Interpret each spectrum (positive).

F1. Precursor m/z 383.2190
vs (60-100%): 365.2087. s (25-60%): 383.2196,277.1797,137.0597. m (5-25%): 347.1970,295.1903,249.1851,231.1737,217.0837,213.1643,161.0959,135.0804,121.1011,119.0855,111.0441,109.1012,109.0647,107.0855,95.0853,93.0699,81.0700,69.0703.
Tentatively Iloprost, CC#CCC(C)C(O)C=CC1C(O)CC2CC(=CCCCC(=O)O)CC21 or a related isomer (C22H32O4, [M+Na]+). Retention time: 5.4 min.
Possible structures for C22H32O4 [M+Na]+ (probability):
Iloprost, CC#CCC(C)C(O)C=CC1C(O)CC2CC(=CCCCC(=O)O)CC21 (49%)
C=C(C)C1CCC(C)=CC1C1C(O)=C(C(=O)O)C(CCCCC)=CC1O (10%)
Cannabigerolic acid, CCCCCc1cc(O)c(CC=C(C)CCC=C(C)C)c(O)c1C(=O)O (6%)
CCCCCCCCC1C2C=CC3(O)C(C(=O)O)=CC(O)C4CC1C2C43 (4%)
something else (31%)
Peak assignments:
69.0703 C5H9+
81.0700 C6H9+
93.0699 C7H9+
95.0853 C7H11+
107.0855 C8H11+
109.0647 C7H9O+
109.1012 C8H13+
111.0441 C6H7O2+
119.0855 C9H11+
135.0804 C9H11O+
137.0597 C8H9O2+
161.0959 C11H13O+
213.1643 C16H21+
217.0837 C11H14NaO3+
231.1737 C16H23O+
249.1851 C16H25O2+
277.1797 C17H25O3+
295.1903 C17H27O4+ (C5H5Na lost)
365.2087 C22H30NaO3+ (H2O lost)
383.2196 precursor

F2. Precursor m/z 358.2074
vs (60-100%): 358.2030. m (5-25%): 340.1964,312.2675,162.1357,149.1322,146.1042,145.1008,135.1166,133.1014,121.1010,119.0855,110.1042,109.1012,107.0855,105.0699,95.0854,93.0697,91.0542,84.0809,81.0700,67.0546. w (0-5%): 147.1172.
Losses from the precursor: H2O to 340.1964. Ranked ion formulas (unconfirmed): C14H32NO9+ (score 0.84, explains 83%). If C14H32NO9+: fragment formulas: 340.1964 C14H30NO8+, 149.1322 C11H17+, 147.1172 C11H15+, 145.1008 C11H13+, 135.1166 C10H15+, 119.0855 C9H11+, 109.1012 C8H13+, 107.0855 C8H11+, 105.0699 C8H9+, 95.0854 C7H11+, 93.0697 C7H9+, 91.0542 C7H7+, 84.0809 C5H10N+, 81.0700 C6H9+, 67.0546 C5H7+. Retention time: 5.5 min.

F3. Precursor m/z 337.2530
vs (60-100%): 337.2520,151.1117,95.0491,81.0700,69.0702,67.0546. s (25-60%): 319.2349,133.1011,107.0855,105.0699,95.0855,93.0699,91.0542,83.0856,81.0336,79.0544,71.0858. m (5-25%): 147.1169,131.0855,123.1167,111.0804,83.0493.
Best ion formula, uncertain: C24H33O+. A better scan would help confirm this. Retention time: 5.5 min.
Peak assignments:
67.0546 C5H7+
69.0702 C5H9+
71.0858 C5H11+
79.0544 C6H7+
81.0336 C5H5O+
81.0700 C6H9+
83.0493 C5H7O+
83.0856 C6H11+
91.0542 C7H7+
93.0699 C7H9+
95.0491 C6H7O+
95.0855 C7H11+
105.0699 C8H9+
107.0855 C8H11+
111.0804 C7H11O+
123.1167 C9H15+
131.0855 C10H11+
147.1169 C11H15+
151.1117 C10H15O+
337.2520 precursor

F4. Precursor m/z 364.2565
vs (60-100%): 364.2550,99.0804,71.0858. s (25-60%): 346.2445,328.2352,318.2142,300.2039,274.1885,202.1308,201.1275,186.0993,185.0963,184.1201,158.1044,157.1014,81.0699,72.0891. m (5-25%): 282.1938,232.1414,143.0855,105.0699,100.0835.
Best ion formula, uncertain: C22H35O4+. What was isolated is the M+1 isotope of that ion. Retention time: 5.5 min.

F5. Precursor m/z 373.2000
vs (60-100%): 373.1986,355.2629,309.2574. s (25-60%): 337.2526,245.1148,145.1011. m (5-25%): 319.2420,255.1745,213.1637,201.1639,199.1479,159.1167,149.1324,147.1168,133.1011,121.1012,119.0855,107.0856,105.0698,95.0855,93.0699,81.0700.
Ion C20H30NaO5+, likely [M+Na]+ of C20H30O5; structure open. A better scan would help confirm this. Retention time: 5.5 min.
Peak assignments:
81.0700 C6H9+
93.0699 C7H9+
95.0855 C7H11+
105.0698 C8H9+
107.0856 C8H11+
119.0855 C9H11+
145.1011 C11H13+
147.1168 C11H15+
149.1324 C11H17+
159.1167 C12H15+
199.1479 C15H19+
201.1639 C15H21+
213.1637 C16H21+
245.1148 C13H18NaO3+
255.1745 C18H23O+
373.1986 precursor

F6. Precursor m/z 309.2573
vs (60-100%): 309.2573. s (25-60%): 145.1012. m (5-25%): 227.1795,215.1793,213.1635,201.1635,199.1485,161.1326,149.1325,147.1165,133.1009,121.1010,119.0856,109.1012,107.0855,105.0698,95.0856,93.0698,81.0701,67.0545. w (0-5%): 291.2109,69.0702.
Best ion formula, uncertain: C23H33+. This spectrum alone may not be enough to confirm it. Retention time: 5.5 min.
Peak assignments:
67.0545 C5H7+
69.0702 C5H9+
81.0701 C6H9+
93.0698 C7H9+
95.0856 C7H11+
105.0698 C8H9+
107.0855 C8H11+
109.1012 C8H13+
119.0856 C9H11+
145.1012 C11H13+
147.1165 C11H15+
149.1325 C11H17+
161.1326 C12H17+
199.1485 C15H19+
201.1635 C15H21+
213.1635 C16H21+ (C7H12 lost)
215.1793 C16H23+ (C7H10 lost)
227.1795 C17H23+ (C6H10 lost)
309.2573 precursor

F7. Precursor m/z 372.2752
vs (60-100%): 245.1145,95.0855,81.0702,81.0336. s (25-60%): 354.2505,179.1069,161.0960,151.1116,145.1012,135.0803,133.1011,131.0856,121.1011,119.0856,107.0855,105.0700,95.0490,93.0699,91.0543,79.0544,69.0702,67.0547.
Best ion formula, uncertain: C20H38NO5+. Retention time: 5.5 min.
Peak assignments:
67.0547 C5H7+
69.0702 C5H9+
79.0544 C6H7+
81.0336 C5H5O+
81.0702 C6H9+
91.0543 C7H7+
93.0699 C7H9+
95.0490 C6H7O+
95.0855 C7H11+
105.0700 C8H9+
107.0855 C8H11+
119.0856 C9H11+
131.0856 C10H11+
135.0803 C9H11O+
145.1012 C11H13+
151.1116 C10H15O+
161.0960 C11H13O+
179.1069 C11H15O2+

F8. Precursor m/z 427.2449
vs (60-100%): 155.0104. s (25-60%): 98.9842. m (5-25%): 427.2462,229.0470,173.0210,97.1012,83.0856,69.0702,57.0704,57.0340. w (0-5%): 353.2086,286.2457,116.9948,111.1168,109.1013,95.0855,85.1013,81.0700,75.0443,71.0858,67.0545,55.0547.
Best ion formula, uncertain: C24H36NaO5+. This ion alone may not settle the call. Retention time: 5.5 min.
Peak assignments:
57.0340 C3H5O+
57.0704 C4H9+
69.0702 C5H9+
83.0856 C6H11+
97.1012 C7H13+
111.1168 C8H15+
173.0210 C8H6NaO3+
229.0470 C11H10NaO4+
427.2462 precursor

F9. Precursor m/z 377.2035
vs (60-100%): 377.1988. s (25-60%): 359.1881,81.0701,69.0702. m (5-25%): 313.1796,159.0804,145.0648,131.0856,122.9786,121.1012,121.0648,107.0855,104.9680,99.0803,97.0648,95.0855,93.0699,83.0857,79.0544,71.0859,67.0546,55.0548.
By mass alone: 131.0856 C10H11+, 121.0648 C8H9O+, 107.0855 C8H11+, 99.0803 C6H11O+, 97.0648 C6H9O+, 95.0855 C7H11+, 93.0699 C7H9+, 83.0857 C6H11+, 81.0701 C6H9+, 79.0544 C6H7+, 71.0859 C5H11+, 69.0702 C5H9+, 67.0546 C5H7+, 55.0548 C4H7+. Retention time: 5.5 min.

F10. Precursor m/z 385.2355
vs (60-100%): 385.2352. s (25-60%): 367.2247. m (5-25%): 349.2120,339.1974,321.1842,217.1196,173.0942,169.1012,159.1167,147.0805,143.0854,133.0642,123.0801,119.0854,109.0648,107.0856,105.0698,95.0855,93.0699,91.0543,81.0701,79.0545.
Ion formula C24H33O4+; adduct and structure open. Retention time: 5.5 min.
Peak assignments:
79.0545 C6H7+
81.0701 C6H9+
91.0543 C7H7+
93.0699 C7H9+
95.0855 C7H11+
105.0698 C8H9+
107.0856 C8H11+
109.0648 C7H9O+
119.0854 C9H11+
123.0801 C8H11O+
133.0642 C9H9O+
143.0854 C11H11+
147.0805 C10H11O+
159.1167 C12H15+
169.1012 C13H13+
321.1842 C22H25O2+ (C2H8O2 lost)
385.2352 precursor

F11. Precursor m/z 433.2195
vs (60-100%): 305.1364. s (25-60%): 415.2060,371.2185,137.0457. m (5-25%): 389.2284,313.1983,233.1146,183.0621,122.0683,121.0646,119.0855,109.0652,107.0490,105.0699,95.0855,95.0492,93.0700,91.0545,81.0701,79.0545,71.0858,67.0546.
Losses from the precursor: CO2 to 389.2284. By mass alone: 137.0457 C5H5N4O+, 121.0646 C8H9O+, 119.0855 C9H11+, 109.0652 C7H9O+, 107.0490 C7H7O+, 105.0699 C8H9+, 95.0855 C7H11+, 95.0492 C6H7O+, 93.0700 C7H9+, 91.0545 C7H7+, 81.0701 C6H9+, 79.0545 C6H7+, 71.0858 C5H11+, 67.0546 C5H7+. Ranked ion formulas (unconfirmed): C20H29N6O5+ (score 0.20, explains 94%). Retention time: 5.5 min.

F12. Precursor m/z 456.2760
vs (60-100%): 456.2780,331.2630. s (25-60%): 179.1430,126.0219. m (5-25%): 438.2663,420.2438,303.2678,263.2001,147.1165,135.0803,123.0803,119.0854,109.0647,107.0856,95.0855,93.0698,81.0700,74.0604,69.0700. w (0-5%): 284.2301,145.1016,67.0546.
Ion C24H42NO5S+, likely [M+H]+ of C24H41NO5S; structure open. Retention time: 5.6 min.
Possible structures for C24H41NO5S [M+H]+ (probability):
CCCCCc1oc(C=CCCCCCCCCC(=O)NCCS(=O)(=O)O)c(C)c1C (in silico) (22%)
something else (78%)
Peak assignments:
67.0546 C5H7+
69.0700 C5H9+
74.0604 C3H8NO+
81.0700 C6H9+
93.0698 C7H9+
95.0855 C7H11+
107.0856 C8H11+
109.0647 C7H9O+
119.0854 C9H11+
123.0803 C8H11O+
126.0219 C2H8NO3S+
135.0803 C9H11O+
145.1016 C11H13+
147.1165 C11H15+
179.1430 C12H19O+
263.2001 C17H27O2+
303.2678 C21H35O+
331.2630 C22H35O2+
438.2663 C24H40NO4S+ (H2O lost)
456.2780 precursor

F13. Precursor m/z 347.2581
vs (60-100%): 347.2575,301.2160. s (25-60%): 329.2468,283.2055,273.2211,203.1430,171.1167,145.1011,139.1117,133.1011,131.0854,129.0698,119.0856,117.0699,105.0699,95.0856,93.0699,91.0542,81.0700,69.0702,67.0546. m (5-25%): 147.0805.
Tentatively Prostaglandin A1 ethyl ester, CCCCCC(O)C=CC1C=CC(=O)C1CCCCCCC(=O)OCC or a related isomer (C22H36O4, [M+H-H2O]+). Retention time: 5.6 min.
Possible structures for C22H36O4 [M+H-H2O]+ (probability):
Prostaglandin A1 ethyl ester, CCCCCC(O)C=CC1C=CC(=O)C1CCCCCCC(=O)OCC (36%)
CCCCC=C1CCC2C(CC(=O)C2CCCCCCC(=O)OCC)O1 (13%)
CCCCCC(O)C=CC1C(=O)C=CC1CCCCCCC(=O)OCC (in silico) (3%)
something else (48%)
Peak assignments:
67.0546 C5H7+
69.0702 C5H9+
81.0700 C6H9+
91.0542 C7H7+
93.0699 C7H9+
95.0856 C7H11+
105.0699 C8H9+
117.0699 C9H9+
119.0856 C9H11+
129.0698 C10H9+
131.0854 C10H11+
139.1117 C9H15O+
145.1011 C11H13+
147.0805 C10H11O+
171.1167 C13H15+
203.1430 C14H19O+
273.2211 C19H29O+ (C3H6O2 lost)
283.2055 C20H27O+ (C2H8O2 lost)
301.2160 C20H29O2+ (C2H6O lost)
329.2468 C22H33O2+ (H2O lost)
347.2575 precursor

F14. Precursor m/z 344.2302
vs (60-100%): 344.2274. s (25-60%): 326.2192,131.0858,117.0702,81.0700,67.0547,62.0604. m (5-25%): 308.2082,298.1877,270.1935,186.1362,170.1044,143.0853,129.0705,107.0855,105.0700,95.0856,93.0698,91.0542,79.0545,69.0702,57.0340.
Ion formula C22H31O3+; adduct and structure open. What was isolated is the M+1 isotope of that ion. Retention time: 5.7 min.

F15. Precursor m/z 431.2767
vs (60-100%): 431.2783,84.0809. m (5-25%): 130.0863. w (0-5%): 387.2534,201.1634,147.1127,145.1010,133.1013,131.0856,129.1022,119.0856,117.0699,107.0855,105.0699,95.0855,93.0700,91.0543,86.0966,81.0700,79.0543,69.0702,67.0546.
By mass alone: 147.1127 C6H15N2O2+, 130.0863 C6H12NO2+, 84.0809 C5H10N+. Commonly read as 84.0809 (lysine or pipecolate immonium), though other structures fit. Ranked ion formulas (unconfirmed): C22H35N6O3+ (score 0.14, explains 95%); C21H39N2O7+ (score 0.10, explains 95%). Retention time: 5.7 min.

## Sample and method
Source given for the study: environmental samples
Mass spectrometer: Q Exactive
Study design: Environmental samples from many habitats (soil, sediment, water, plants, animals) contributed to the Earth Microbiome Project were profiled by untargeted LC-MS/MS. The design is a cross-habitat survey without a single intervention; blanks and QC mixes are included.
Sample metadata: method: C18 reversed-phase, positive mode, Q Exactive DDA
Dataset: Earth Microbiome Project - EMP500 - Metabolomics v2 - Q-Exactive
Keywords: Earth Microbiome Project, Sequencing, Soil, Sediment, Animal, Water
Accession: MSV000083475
